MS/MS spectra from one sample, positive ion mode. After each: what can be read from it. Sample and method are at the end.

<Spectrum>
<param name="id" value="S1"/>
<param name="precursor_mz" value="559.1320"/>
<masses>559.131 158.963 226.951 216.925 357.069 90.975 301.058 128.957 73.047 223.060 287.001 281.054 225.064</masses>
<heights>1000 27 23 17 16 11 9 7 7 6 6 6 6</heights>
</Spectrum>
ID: Reads as siloxane background ion. This scan alone may not settle the call. Retention time: 499 s.

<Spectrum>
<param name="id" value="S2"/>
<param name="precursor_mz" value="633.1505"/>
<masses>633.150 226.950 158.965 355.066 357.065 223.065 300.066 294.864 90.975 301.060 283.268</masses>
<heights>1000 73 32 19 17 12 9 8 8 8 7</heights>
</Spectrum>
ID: Tentative composition C33H31Cl2N4O3S+. This scan alone may not settle the call. Retention time: 534 s.
Candidates for C33H30Cl2N4O3S [M+H]+, with the chance of each: Cc1cc(C)c(C2C(C#N)=C(N)N(c3ccc(Cl)c([N+](=O)[O-])c3)C3=C2C(=O)CC(C)(C)C3)cc1CSc1ccc(Cl)cc1 (0.07); Cc1cc(CSc2ccc(Cl)cc2)c(C)c(C2C(C#N)=C(N)N(c3cc([N+](=O)[O-])ccc3Cl)C3=C2C(=O)CC(C)(C)C3)c1 (0.04); Cc1cc(C)c(C2C(C#N)=C(N)N(c3cc([N+](=O)[O-])ccc3Cl)C3=C2C(=O)CC(C)(C)C3)cc1CSc1ccc(Cl)cc1 (0.03); Cc1cc(C)c(C2C(C#N)=C(N)N(c3ccc(Cl)cc3[N+](=O)[O-])C3=C2C(=O)CC(C)(C)C3)cc1CSc1ccc(Cl)cc1 (0.03); not listed (0.83)

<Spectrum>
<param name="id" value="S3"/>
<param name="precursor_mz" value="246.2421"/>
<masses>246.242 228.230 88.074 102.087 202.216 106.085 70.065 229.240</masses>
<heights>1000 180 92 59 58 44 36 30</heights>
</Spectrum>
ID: The ion is C14H32NO2+. This scan alone may not settle the call. Retention time: 274 s.

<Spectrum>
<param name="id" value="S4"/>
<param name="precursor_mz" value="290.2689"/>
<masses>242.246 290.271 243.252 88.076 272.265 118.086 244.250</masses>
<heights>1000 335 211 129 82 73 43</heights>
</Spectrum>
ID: The ion is C16H36NO3+. This scan alone may not settle the call. Retention time: 320 s.

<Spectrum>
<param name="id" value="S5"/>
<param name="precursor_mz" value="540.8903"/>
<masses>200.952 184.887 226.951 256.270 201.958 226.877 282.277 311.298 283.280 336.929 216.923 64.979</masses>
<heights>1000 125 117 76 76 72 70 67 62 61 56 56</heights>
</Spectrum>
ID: Reads as inorganic or metal-containing ion. Retention time: 547 s.

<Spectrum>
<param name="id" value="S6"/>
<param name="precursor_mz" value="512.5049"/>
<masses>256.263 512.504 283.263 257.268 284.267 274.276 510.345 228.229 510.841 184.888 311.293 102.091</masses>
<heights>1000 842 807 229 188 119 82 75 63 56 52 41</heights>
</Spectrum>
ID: The ion is C32H66NO3+. This scan alone may not settle the call. Retention time: 542 s.
Peak assignments: 102.091 C5H12NO+; 256.263 C16H34NO+; 283.263 C18H35O2+; 512.504 C32H66NO3+ (precursor)

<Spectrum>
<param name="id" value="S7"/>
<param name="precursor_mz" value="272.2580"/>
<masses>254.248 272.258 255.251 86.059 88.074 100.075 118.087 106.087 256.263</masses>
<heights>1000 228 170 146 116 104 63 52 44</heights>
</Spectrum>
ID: Tentative composition C16H34NO2+. This scan alone may not settle the call. Retention time: 324 s.
Peak assignments: 100.075 C5H10NO+; 106.087 C4H12NO2+; 118.087 C5H12NO2+; 254.248 C16H32NO+ (loss of H2O); 272.258 C16H34NO2+ (precursor)

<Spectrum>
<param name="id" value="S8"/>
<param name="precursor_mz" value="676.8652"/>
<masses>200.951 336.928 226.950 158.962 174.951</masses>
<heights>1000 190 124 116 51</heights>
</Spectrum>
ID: Reads as inorganic or metal-containing ion. Retention time: 558 s.

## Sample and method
MS platform: impact
Method: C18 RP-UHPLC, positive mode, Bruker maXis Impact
Run type: blank
Dataset: SEED Sediment Samples Dec 2018
